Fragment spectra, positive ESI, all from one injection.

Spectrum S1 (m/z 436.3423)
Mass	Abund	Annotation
149.0233	100	C8H5O3+
150.0268	11
167.0363	18
What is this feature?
Ion C26H46NO4+, likely [M+NH4]+ of C26H42O4; structure open. Likely class: Benzene and substituted derivatives. Retention 6.1 min.
Ranked candidates for C26H42O4 [M+NH4]+: Dinonyl phthalate, CCCCCCCCCOC(=O)c1ccccc1C(=O)OCCCCCCCCC, p=10%; dinonan-2-yl benzene-1,3-dicarboxylate, CCCCCCCC(C)OC(=O)c1cccc(C(=O)OC(C)CCCCCCC)c1, p=3%; Di(2,6-dimethyl-4-heptyl) phthalate, CC(C)CC(CC(C)C)OC(=O)c1ccccc1C(=O)OC(CC(C)C)CC(C)C, p=3%; not listed, p=84%

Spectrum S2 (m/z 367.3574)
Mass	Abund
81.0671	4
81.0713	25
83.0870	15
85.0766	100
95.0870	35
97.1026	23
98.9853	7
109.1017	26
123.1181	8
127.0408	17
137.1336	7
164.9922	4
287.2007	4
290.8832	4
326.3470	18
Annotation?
Low-mass fragments fit 137.1336 C10H17+, 109.1017 C8H13+, 85.0766 C4H9N2+. Retention 6.2 min.

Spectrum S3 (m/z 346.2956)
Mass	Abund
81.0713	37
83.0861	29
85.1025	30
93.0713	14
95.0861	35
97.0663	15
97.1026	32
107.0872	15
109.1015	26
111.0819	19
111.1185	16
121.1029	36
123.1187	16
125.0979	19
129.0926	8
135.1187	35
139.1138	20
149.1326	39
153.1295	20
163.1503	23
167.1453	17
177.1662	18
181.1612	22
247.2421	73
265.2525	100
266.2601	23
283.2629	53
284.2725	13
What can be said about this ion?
Low-mass fragments fit 109.1015 C8H13+, 95.0861 C7H11+, 83.0861 C6H11+. Retention 6.1 min.

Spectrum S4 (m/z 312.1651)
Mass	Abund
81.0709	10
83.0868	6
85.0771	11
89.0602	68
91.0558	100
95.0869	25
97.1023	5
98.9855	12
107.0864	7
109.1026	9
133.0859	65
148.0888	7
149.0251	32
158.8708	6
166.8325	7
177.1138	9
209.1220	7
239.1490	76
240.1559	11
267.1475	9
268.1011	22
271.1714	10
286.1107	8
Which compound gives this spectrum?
Low-mass fragments fit 107.0864 C8H11+, 89.0602 C4H9O2+. Often a marker: 89.0602 (polyethylene glycol unit); isomers are possible. Retention 6.2 min.

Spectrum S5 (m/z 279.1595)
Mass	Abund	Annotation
149.0233	100	C8H5O3+
150.0267	10
Which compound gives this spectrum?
Ion C16H23O4+, likely [M+H]+ of C16H22O4; structure open. Likely class: Benzene and substituted derivatives. Retention 6.2 min.
Ranked candidates for C16H22O4 [M+H]+: Diisobutyl phthalate, CC(C)COC(=O)c1ccccc1C(=O)OCC(C)C, p=30%; Dibutyl phthalate, CCCCOC(=O)c1ccccc1C(=O)OCCCC, p=9%; Octyl hydrogen phthalate, CCCCCCCCOC(=O)c1ccccc1C(=O)O, p=6%; not listed, p=55%

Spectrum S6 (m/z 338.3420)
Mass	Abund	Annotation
81.0705	37	C6H9+
83.0860	42	C6H11+
85.1024	17	C6H13+
95.0860	33	C7H11+
97.0660	6	C6H9O+
97.1015	49	C7H13+
98.1056	7
100.0770	7	C5H10NO+
107.0869	9	C8H11+
109.1014	31	C8H13+
111.0817	17	C7H11O+
111.1184	21
114.0928	17	C6H12NO+
121.1027	19
123.1183	6	C9H15+
125.0973	6	C8H13O+
125.1336	6	C9H17+
128.1079	8	C7H14NO+
135.1186	24
139.1129	6	C9H15O+
149.1330	14	C11H17+
163.1494	8	C12H19+
277.2191	7
284.2987	27
287.2034	6
303.3088	21
321.3206	23
338.3416	100	C22H44NO+ precursor
Which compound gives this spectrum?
The ion is C22H44NO+. This scan alone may not settle the call. Retention 6.3 min.

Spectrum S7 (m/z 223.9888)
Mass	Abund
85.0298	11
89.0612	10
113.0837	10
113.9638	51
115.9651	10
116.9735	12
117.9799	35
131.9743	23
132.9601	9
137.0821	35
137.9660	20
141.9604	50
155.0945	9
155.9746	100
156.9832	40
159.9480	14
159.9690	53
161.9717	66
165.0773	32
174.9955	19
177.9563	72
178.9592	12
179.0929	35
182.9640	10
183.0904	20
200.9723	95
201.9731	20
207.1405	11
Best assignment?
Reads as inorganic or metal-containing ion. Retention 6.2 min.

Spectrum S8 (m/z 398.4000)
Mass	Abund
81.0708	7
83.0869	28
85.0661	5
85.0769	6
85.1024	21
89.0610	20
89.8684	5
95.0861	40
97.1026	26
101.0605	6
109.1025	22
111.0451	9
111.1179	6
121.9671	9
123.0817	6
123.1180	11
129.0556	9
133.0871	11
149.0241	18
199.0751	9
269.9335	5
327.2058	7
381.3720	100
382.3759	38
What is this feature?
Low-mass fragments fit 133.0871 C6H13O3+, 129.0556 C6H9O3+, 111.1179 C8H15+, 111.0451 C6H7O2+, 101.0605 C5H9O2+, 95.0861 C7H11+, 85.0769 C4H9N2+, 81.0708 C6H9+. Retention 6.3 min.

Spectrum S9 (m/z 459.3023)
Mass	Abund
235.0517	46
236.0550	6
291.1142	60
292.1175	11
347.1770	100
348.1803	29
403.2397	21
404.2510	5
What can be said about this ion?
Ion formula probably C28H44O3P+. This ion alone may not settle the call. Retention 6.1 min.

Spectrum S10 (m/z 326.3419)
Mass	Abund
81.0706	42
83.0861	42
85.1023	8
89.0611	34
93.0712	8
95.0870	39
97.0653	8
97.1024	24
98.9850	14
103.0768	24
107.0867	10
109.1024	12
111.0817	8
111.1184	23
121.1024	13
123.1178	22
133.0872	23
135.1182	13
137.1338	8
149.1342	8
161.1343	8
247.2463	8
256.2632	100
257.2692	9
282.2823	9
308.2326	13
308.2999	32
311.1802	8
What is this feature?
Low-mass fragments fit 123.1178 C9H15+, 97.0653 C6H9O+, 83.0861 C6H11+, 81.0706 C6H9+. Retention 6.1 min.

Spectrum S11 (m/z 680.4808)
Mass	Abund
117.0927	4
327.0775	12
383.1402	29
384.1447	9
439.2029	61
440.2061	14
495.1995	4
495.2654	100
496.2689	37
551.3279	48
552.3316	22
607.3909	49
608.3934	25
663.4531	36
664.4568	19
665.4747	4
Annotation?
Ion formula probably C42H67NO4P+. This scan alone may not settle the call. Retention 6.1 min.

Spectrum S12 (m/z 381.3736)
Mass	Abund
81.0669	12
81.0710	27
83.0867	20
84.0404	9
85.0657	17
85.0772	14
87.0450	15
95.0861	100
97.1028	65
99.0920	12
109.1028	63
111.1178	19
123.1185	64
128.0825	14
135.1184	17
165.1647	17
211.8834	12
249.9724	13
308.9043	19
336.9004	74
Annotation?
Low-mass fragments fit 165.1647 C12H21+, 128.0825 C5H10N3O+, 111.1178 C8H15+, 99.0920 C5H11N2+, 95.0861 C7H11+, 87.0450 C4H7O2+, 85.0657 C5H9O+. Retention 6.2 min.

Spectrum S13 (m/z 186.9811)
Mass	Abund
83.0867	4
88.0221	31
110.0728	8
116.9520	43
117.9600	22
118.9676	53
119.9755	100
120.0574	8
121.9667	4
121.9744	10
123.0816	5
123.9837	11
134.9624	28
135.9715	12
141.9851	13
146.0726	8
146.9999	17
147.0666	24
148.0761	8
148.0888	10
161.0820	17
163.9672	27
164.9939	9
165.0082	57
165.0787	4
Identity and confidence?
Reads as inorganic or metal-containing ion. This scan alone may not settle the call. Retention 6.2 min.

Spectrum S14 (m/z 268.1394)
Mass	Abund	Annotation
81.0711	7	C6H9+
89.0604	59	C4H9O2+
95.0868	12	C7H11+
98.9846	100
109.1024	7	C8H13+
110.0724	7
111.0807	7	C7H11O+
113.9653	5
119.0861	6	C9H11+
121.1028	6
131.9754	8
133.0860	44	C6H13O3+
155.0474	7
157.0071	6
163.8665	7
173.1332	9
177.1141	9
185.0036	22
195.1228	95	C8H19O5+ (C2H3NO2 lost)
196.1304	7
213.1290	12
217.7916	5
223.1176	38	C9H19O6+ (CH3NO lost)
225.1278	8
227.0355	6
227.1062	7
227.1457	6
251.2025	7
Annotation?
Ion formula probably C10H22NO7+. The call may need more than this one scan. Retention 6.2 min.

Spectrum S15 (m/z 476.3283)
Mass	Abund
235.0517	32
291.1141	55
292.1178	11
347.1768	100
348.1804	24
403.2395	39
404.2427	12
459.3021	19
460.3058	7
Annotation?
Ion formula probably C28H47NO3P+. This ion alone may not settle the call. Retention 6.1 min.

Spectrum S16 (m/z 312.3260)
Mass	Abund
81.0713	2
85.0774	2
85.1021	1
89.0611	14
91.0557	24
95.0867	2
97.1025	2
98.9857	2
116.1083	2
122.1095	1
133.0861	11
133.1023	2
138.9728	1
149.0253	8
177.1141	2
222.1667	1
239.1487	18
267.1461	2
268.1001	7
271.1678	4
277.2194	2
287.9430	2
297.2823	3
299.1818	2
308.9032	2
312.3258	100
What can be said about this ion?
The ion is C20H42NO+. This scan alone may not settle the call. Retention 6.1 min.

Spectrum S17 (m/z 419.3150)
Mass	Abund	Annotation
85.1018	36	C6H13+
149.0233	100	C8H5O3+
150.0287	9
357.2147	13
375.2226	6
What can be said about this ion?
Tentatively Diisononyl phthalate, CC(C)CCCCCCOC(=O)c1ccccc1C(=O)OCCCCCCC(C)C or a related isomer (C26H42O4, [M+H]+). Likely class: Benzene and substituted derivatives. Retention 6.3 min.
Ranked candidates for C26H42O4 [M+H]+: Diisononyl phthalate, CC(C)CCCCCCOC(=O)c1ccccc1C(=O)OCCCCCCC(C)C, p=55%; Dinonyl phthalate, CCCCCCCCCOC(=O)c1ccccc1C(=O)OCCCCCCCCC, p=4%; not listed, p=41%

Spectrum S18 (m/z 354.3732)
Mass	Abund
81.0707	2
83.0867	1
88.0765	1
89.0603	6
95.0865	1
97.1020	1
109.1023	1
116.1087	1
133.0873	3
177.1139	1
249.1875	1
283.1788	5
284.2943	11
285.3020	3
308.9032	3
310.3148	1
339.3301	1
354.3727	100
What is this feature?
The ion is C23H48NO+. Retention 6.4 min.

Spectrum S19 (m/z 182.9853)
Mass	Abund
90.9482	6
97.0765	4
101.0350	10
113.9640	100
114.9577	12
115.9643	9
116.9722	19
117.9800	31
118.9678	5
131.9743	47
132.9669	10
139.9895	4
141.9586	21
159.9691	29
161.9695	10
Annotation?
Reads as inorganic or metal-containing ion. Retention 6.2 min.

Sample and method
Listed for the study as a whole: Homo sapiens, environmental samples
Instrument: Orbitrap (Q-Exactive)
Study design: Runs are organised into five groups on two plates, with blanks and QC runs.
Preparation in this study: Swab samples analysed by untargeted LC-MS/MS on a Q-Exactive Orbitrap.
Material: swab
